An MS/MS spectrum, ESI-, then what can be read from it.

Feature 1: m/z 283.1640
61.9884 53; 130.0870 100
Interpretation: Formula candidates: C14H23N2O4- (score 0.44, explains 78%). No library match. RT 265 s.

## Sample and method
Organism: Homo sapiens
Mass spectrometer: ABI Sciex 6600 TripleTOF
This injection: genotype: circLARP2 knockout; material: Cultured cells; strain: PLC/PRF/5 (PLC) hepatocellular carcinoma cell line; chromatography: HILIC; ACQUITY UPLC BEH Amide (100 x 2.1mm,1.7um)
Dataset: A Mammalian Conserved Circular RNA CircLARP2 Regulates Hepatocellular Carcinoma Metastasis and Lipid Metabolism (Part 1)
